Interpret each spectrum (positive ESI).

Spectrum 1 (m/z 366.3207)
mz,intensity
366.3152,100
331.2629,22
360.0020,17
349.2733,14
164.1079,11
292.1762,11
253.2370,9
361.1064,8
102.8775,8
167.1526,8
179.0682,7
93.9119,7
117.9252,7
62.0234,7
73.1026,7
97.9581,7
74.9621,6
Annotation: The ion is C19H44NO5+. Another ion of the same compound would help confirm this. Retention 9.6 min.

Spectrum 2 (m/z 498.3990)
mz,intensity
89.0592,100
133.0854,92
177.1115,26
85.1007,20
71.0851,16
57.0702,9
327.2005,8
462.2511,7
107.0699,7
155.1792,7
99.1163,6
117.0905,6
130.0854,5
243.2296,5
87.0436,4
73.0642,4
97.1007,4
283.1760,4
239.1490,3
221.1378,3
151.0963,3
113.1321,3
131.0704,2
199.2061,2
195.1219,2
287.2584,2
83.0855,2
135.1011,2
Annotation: [M+NH4]+ of C25H52O8; a weak lead is CCCCCCCCCCCOCCOCCOCCOCCOCCOCCOCCO or something close to it. Class: Organooxygen compounds. (p = 0.54). Retention 9.8 min.
Peak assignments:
- 57.0702 C4H9+
- 71.0851 C5H11+
- 73.0642 C4H9O+
- 85.1007 C6H13+
- 87.0436 C4H7O2+
- 89.0592 C4H9O2+
- 99.1163 C7H15+
- 107.0699 C4H11O3+
- 117.0905 C6H13O2+
- 133.0854 C6H13O3+
- 155.1792 C11H23+
- 177.1115 C8H17O4+
- 327.2005 C14H31O8+
Chance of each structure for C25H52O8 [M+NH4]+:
- CCCCCCCCCCCOCCOCCOCCOCCOCCOCCOCCO: 0.54
- not listed: 0.46

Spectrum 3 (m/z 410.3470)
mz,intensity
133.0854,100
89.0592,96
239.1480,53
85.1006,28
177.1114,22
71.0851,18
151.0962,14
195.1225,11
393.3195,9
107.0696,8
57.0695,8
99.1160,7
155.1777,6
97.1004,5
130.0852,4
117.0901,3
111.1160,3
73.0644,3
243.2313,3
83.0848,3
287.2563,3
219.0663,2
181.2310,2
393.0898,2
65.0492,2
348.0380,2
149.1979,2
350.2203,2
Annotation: [M+NH4]+ of C21H44O6; a weak lead is 2-[2-[2-[2-(2-undecoxyethoxy)ethoxy]ethoxy]ethoxy]ethanol, CCCCCCCCCCCOCCOCCOCCOCCOCCO or something close to it. Class: Organooxygen compounds. (p = 0.65). Retention 9.8 min.
Peak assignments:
- 57.0695 C4H9+
- 71.0851 C5H11+
- 85.1006 C6H13+
- 97.1004 C7H13+
- 99.1160 C7H15+
- 107.0696 C4H11O3+
- 151.0962 C6H15O4+
- 195.1225 C8H19O5+
- 239.1480 C10H23O6+
- 393.3195 C21H45O6+ (NH3 lost)
Chance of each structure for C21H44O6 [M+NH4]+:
- 2-[2-[2-[2-(2-undecoxyethoxy)ethoxy]ethoxy]ethoxy]ethanol, CCCCCCCCCCCOCCOCCOCCOCCOCCO: 0.65
- CC(C)CCCCCCCCOCCOCCOCCOCCOCCO: 0.05
- not listed: 0.30

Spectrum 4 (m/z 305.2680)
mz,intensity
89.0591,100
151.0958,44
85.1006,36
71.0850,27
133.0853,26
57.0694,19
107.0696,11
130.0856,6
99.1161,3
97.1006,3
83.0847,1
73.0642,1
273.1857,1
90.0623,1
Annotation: Likely 2-[2-(2-undecoxyethoxy)ethoxy]ethanol, CCCCCCCCCCCOCCOCCOCCO or a close isomer (C17H36O4, [M+H]+). Class: Organooxygen compounds. (p = 0.71). Retention 9.8 min.
Peak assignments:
- 57.0694 C4H9+
- 71.0850 C5H11+
- 85.1006 C6H13+
- 107.0696 C4H11O3+
- 151.0958 C6H15O4+
Chance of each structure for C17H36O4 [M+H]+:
- 2-[2-(2-undecoxyethoxy)ethoxy]ethanol, CCCCCCCCCCCOCCOCCOCCO: 0.71
- 2-[2-[2-(2-methyldecoxy)ethoxy]ethoxy]ethanol, CCCCCCCCC(C)COCCOCCOCCO: 0.04
- not listed: 0.25

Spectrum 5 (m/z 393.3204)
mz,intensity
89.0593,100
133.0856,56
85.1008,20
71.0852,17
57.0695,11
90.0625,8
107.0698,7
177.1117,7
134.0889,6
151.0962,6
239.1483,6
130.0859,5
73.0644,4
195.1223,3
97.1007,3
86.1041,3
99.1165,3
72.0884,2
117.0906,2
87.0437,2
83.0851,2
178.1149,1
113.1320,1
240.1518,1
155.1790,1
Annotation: [M+H]+ of C21H44O6; a weak lead is 2-[2-[2-[2-(2-undecoxyethoxy)ethoxy]ethoxy]ethoxy]ethanol, CCCCCCCCCCCOCCOCCOCCOCCOCCO or something close to it. Class: Organooxygen compounds. (p = 0.70). Retention 9.9 min.
Peak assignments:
- 57.0695 C4H9+
- 71.0852 C5H11+
- 85.1008 C6H13+
- 107.0698 C4H11O3+
- 151.0962 C6H15O4+
- 239.1483 C10H23O6+
Chance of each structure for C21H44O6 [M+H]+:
- 2-[2-[2-[2-(2-undecoxyethoxy)ethoxy]ethoxy]ethoxy]ethanol, CCCCCCCCCCCOCCOCCOCCOCCOCCO: 0.70
- not listed: 0.30

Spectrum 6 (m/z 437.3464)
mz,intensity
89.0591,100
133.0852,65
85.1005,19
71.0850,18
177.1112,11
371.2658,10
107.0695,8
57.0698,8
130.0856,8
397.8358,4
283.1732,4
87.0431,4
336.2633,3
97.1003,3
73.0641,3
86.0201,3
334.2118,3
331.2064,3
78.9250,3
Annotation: [M+H]+ of C23H48O7; a weak lead is CCCCCCCCCCCOCCOCCOCCOCCOCCOCCO or something close to it. Class: Organooxygen compounds. (p = 0.59). Retention 9.9 min.
Peak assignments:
- 57.0698 C4H9+
- 71.0850 C5H11+
- 85.1005 C6H13+
- 89.0591 C4H9O2+
- 107.0695 C4H11O3+
- 133.0852 C6H13O3+
- 177.1112 C8H17O4+
Chance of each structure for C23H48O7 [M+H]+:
- CCCCCCCCCCCOCCOCCOCCOCCOCCOCCO: 0.59
- not listed: 0.41

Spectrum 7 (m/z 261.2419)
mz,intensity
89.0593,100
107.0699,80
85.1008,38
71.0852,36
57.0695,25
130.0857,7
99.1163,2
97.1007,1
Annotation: Likely 2-(2-undecoxyethoxy)ethanol, CCCCCCCCCCCOCCOCCO or a close isomer (C15H32O3, [M+H]+). Class: Organooxygen compounds. (p = 0.74). Retention 9.9 min.
Peak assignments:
- 57.0695 C4H9+
- 71.0852 C5H11+
- 85.1008 C6H13+
- 107.0699 C4H11O3+
Chance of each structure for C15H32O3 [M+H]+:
- 2-(2-undecoxyethoxy)ethanol, CCCCCCCCCCCOCCOCCO: 0.74
- not listed: 0.26

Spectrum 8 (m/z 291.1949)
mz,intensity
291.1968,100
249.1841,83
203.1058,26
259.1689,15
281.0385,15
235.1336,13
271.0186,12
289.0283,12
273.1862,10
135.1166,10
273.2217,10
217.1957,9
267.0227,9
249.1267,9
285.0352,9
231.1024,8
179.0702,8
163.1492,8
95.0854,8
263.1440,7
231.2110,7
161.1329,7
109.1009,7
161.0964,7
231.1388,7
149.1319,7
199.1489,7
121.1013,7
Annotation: Tentative formulas, best first: C18H27O3+ 0.77. Under C18H27O3+: main product ions: 259.1689 C17H23O2+, 249.1841 C16H25O2+, 203.1058 C13H15O2+, 179.0702 C10H11O3+, 149.1319 C11H17+, 135.1166 C10H15+, 121.1013 C9H13+, 109.1009 C8H13+, 95.0854 C7H11+. Precursor loses CH4O to 259.1689, C2H2O to 249.1841. Retention 10.1 min.

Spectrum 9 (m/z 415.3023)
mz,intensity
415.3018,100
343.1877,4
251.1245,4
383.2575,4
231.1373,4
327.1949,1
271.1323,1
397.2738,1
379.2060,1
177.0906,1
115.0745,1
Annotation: The ion is C21H44NaO6+. Another ion of the same compound would help confirm this. Retention 10.1 min.

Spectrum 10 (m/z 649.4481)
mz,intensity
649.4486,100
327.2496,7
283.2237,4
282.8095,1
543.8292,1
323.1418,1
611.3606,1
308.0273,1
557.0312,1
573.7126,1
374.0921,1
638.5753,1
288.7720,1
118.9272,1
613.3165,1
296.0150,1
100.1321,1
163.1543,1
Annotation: The ion is C32H66NaO11+. Another ion of the same compound would help confirm this. Retention 10.1 min.

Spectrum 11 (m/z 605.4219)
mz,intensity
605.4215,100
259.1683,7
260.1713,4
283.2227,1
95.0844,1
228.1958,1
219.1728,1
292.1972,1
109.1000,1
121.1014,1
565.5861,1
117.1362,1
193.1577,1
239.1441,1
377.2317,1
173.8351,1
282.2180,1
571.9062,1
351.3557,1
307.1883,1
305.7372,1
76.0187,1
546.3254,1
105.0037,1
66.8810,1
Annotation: The ion is C30H62NaO10+. Another ion of the same compound would help confirm this. Retention 10.2 min.

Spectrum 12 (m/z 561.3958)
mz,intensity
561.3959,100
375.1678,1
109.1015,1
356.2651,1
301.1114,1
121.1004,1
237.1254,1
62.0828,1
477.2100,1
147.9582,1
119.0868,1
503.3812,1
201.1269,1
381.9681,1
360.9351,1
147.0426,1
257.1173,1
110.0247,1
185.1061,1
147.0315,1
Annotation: The ion is C28H58NaO9+. Another ion of the same compound would help confirm this. Retention 10.2 min.

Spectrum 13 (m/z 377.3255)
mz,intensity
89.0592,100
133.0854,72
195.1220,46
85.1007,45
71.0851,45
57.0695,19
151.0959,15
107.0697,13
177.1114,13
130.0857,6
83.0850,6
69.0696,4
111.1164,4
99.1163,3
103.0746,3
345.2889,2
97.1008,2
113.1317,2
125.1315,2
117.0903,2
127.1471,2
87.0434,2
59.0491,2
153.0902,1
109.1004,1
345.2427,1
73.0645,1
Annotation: [M+H]+ of C21H44O5; a weak lead is 2-[2-[2-(2-tridecoxyethoxy)ethoxy]ethoxy]ethanol, CCCCCCCCCCCCCOCCOCCOCCOCCO or something close to it. Class: Organooxygen compounds. (p = 0.58). Retention 10.3 min.
Peak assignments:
- 57.0695 C4H9+
- 69.0696 C5H9+
- 71.0851 C5H11+
- 83.0850 C6H11+
- 85.1007 C6H13+
- 107.0697 C4H11O3+
- 151.0959 C6H15O4+
- 195.1220 C8H19O5+
Chance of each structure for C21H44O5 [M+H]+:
- 2-[2-[2-(2-tridecoxyethoxy)ethoxy]ethoxy]ethanol, CCCCCCCCCCCCCOCCOCCOCCOCCO: 0.58
- not listed: 0.42

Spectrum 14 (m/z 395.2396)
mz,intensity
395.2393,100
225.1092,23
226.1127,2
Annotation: The ion is C20H36NaO6+. (p = 0.98). Retention 10.3 min.
Peak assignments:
- 225.1092 C10H18NaO4+
- 395.2393 C20H36NaO6+ precursor

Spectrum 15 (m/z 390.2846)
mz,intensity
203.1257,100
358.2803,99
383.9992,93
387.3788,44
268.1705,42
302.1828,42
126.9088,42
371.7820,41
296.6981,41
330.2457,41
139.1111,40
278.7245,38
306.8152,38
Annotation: The ion is C20H40NO6+. Another ion of the same compound would help confirm this. Retention 10.3 min.

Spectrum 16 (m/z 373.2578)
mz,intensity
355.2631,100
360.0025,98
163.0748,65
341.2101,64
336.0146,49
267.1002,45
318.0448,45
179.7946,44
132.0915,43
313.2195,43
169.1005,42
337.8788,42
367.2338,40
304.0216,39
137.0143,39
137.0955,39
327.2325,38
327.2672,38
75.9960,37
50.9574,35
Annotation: Ion formula probably C20H37O6+. A better scan would help confirm this. Retention 10.3 min.

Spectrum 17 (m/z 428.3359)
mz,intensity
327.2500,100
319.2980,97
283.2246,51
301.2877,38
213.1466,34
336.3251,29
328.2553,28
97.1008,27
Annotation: Ion formula probably C24H46NO5+. (p = 0.51). Retention 10.3 min.
Peak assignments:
- 97.1008 C7H13+
- 213.1466 C12H21O3+
- 283.2246 C17H31O3+
- 301.2877 C22H37+
- 319.2980 C22H39O+
- 336.3251 C22H42NO+ (C2H4O4 lost)

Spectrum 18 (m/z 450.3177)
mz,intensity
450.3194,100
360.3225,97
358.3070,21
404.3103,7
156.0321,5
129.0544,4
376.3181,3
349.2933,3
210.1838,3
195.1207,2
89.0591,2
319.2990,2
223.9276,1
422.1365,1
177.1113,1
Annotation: Ion formula probably C24H45NNaO5+. Another ion of the same compound would help confirm this. (p = 0.87). Retention 10.3 min.
Peak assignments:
- 129.0544 C6H9O3+
- 358.3070 C22H41NNaO+ (C2H4O4 lost)
- 360.3225 C22H43NNaO+ (C2H2O4 lost)
- 404.3103 C23H43NNaO3+ (CH2O2 lost)
- 450.3194 C24H45NNaO5+ precursor

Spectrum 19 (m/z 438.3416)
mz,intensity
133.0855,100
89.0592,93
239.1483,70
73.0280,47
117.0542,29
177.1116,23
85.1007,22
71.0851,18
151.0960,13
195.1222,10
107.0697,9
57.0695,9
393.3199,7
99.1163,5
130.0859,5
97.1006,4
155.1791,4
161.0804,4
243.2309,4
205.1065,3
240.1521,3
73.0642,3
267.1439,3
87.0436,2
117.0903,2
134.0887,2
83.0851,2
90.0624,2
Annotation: C22H48NO7+; most likely C22H44O7 as [M+NH4]+. No structure assigned. Class: Carboxylic acids and derivatives. (p = 0.83). Retention 10.4 min.
Peak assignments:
- 57.0695 C4H9+
- 71.0851 C5H11+
- 73.0280 C3H5O2+
- 85.1007 C6H13+
- 89.0592 C4H9O2+
- 97.1006 C7H13+
- 99.1163 C7H15+
- 107.0697 C4H11O3+
- 117.0542 C5H9O3+
- 133.0855 C6H13O3+
- 151.0960 C6H15O4+
- 177.1116 C8H17O4+
- 195.1222 C8H19O5+
- 239.1483 C10H23O6+
- 393.3199 C21H45O6+ (CH3NO lost)

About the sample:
Source given for the study: environmental samples
Acquired on: Q Exactive
This injection: setting: GOSHIP cruise, Pacific, deep water (>500 m); material: deep seawater dissolved organic matter
Project: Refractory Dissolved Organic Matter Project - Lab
Keywords: dissolved organic matter
